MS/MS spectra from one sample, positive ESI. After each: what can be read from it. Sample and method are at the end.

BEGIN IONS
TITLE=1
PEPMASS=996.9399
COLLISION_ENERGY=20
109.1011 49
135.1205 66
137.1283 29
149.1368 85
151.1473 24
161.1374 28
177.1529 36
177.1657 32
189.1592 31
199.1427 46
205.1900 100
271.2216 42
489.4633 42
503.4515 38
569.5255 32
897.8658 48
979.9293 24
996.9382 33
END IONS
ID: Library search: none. No formula scored well. By mass alone: 109.1011 C8H13+. RT 11.4 min.

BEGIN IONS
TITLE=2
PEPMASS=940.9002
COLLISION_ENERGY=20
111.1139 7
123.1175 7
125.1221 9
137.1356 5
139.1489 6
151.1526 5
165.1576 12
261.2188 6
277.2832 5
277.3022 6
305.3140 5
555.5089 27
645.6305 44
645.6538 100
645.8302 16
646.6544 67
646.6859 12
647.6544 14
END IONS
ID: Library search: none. No formula scored well. By mass alone: 139.1489 C10H19+. RT 11.2 min.

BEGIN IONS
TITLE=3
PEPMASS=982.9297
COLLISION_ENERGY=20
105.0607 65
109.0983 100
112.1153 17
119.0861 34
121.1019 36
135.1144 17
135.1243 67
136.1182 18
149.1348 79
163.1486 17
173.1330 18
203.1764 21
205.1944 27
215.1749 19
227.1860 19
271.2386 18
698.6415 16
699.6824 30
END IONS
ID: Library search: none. No formula scored well. By mass alone: 173.1330 C13H17+, 163.1486 C12H19+, 119.0861 C9H11+. RT 11.5 min.

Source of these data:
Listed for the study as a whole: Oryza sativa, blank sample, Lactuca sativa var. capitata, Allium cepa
Mass spectrometer: Waters Xevo G2 Q-Tof
Sample: organism: Laurus nobilis; tissue: leaf
Dataset: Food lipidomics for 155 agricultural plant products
